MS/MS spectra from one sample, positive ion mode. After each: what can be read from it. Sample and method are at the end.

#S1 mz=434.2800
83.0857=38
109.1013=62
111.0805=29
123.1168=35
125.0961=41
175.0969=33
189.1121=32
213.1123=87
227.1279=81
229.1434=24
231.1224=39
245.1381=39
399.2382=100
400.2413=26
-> Low-mass fragments fit 123.1168 C9H15+, 109.1013 C8H13+, 83.0857 C6H11+. RT 3.2 min.

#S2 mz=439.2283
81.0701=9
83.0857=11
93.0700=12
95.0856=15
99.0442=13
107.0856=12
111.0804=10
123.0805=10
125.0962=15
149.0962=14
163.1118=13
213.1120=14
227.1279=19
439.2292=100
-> Ion C21H36NaO8+, likely [M+Na]+ of C21H36O8; structure open. This scan alone may not settle the call. (p = 0.83). RT 3.2 min.

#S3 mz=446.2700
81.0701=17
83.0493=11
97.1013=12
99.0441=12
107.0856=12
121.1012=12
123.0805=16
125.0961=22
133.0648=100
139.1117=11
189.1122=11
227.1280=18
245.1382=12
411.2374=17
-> Low-mass fragments fit 107.0856 C8H11+, 97.1013 C7H13+, 81.0701 C6H9+. RT 3.2 min.

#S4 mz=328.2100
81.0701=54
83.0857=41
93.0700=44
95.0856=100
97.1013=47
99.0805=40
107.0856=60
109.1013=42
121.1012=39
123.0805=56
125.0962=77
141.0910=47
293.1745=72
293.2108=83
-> Mass differences fit H2O + NH3 to 293.1745. Best ion formula, uncertain: C17H30NO5+. (p = 0.59). RT 3.2 min.

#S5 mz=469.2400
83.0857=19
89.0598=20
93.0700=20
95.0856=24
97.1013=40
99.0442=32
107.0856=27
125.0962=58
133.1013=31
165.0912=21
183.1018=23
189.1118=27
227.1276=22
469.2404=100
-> Best ion formula, uncertain: C22H38NaO9+. (p = 0.65). RT 3.2 min.

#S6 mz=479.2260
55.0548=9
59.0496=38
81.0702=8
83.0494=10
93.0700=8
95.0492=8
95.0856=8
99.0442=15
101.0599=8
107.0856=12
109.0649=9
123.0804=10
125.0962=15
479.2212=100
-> Best ion formula, uncertain: C23H36NaO9+. This ion alone may not settle the call. (p = 0.81). RT 3.2 min.

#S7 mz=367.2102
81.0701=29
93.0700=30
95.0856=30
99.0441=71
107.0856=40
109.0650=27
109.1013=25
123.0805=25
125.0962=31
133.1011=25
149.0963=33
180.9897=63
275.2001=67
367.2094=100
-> Best ion formula, uncertain: C20H31O6+. This scan alone may not settle the call. (p = 0.83). RT 3.2 min.

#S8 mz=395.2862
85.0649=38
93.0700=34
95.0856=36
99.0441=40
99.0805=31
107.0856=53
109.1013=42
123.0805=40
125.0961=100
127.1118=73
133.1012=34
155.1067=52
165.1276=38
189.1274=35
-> Low-mass fragments fit 133.1012 C10H13+, 109.1013 C8H13+, 107.0856 C8H11+, 95.0856 C7H11+, 93.0700 C7H9+. RT 3.2 min.

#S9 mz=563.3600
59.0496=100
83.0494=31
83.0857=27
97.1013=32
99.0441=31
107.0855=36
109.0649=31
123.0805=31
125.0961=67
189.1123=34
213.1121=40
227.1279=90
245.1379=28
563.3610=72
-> Low-mass fragments fit 107.0855 C8H11+, 97.1013 C7H13+, 83.0857 C6H11+, 59.0496 C3H7O+. Tentative formulas, best first: C32H51O8+ 0.19. RT 3.2 min.

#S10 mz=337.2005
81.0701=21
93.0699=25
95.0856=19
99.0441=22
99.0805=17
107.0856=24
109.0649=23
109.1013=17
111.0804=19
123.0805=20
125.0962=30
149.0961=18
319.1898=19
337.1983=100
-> Mass differences fit H2O to 319.1898. Ion formula C19H29O5+; adduct and structure open. This scan alone may not settle the call. (p = 0.93). RT 3.2 min.

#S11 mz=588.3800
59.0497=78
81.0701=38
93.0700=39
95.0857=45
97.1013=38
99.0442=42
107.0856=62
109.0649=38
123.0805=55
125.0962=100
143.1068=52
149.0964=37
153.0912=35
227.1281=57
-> Low-mass fragments fit 107.0856 C8H11+, 97.1013 C7H13+, 95.0857 C7H11+, 93.0700 C7H9+, 59.0497 C3H7O+. Tentative formulas, best first: C34H55NO5P+ 0.12. RT 3.2 min.

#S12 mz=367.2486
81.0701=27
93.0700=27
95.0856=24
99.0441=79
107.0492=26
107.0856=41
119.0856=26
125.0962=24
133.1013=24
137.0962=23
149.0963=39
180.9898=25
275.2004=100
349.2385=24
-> Mass differences fit H2O to 349.2385. Main product ions: 275.2004 C18H27O2+, 149.0963 C10H13O+, 107.0856 C8H11+, 99.0441 C5H7O2+. Tentatively the lipid MG 18:4;O (C21H34O5, [M+H]+). (p = 0.68). RT 3.2 min.

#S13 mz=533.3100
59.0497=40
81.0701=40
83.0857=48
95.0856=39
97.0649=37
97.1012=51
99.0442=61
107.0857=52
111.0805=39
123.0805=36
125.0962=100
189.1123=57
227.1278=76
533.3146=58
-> Low-mass fragments fit 107.0857 C8H11+, 97.1012 C7H13+, 83.0857 C6H11+, 81.0701 C6H9+, 59.0497 C3H7O+. Tentative formulas, best first: C30H45O8+ 0.34. RT 3.3 min.

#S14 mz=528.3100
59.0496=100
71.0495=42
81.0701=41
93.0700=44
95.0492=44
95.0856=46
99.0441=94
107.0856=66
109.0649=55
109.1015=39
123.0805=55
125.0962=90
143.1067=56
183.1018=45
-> Low-mass fragments fit 107.0856 C8H11+, 95.0856 C7H11+, 93.0700 C7H9+, 81.0701 C6H9+, 59.0496 C3H7O+. Tentative formulas, best first: C34H42NO4+ 0.26; C27H47NO7P+ 0.22. RT 3.3 min.

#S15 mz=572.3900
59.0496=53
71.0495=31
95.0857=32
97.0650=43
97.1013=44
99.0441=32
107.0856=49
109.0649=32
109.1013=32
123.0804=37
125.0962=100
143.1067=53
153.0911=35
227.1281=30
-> Low-mass fragments fit 109.1013 C8H13+, 107.0856 C8H11+, 97.1013 C7H13+, 95.0857 C7H11+, 59.0496 C3H7O+. Tentative formulas, best first: C29H54N3O8+ 0.09. RT 3.3 min.

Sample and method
Species: Homo sapiens
MS platform: Q Exactive
Study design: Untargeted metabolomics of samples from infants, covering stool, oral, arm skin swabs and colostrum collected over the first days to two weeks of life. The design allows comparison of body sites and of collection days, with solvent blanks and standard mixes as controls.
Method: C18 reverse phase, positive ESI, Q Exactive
Extract: ethanol-water (9:1)
Material: arm skin swab
Time: day 5
Accession: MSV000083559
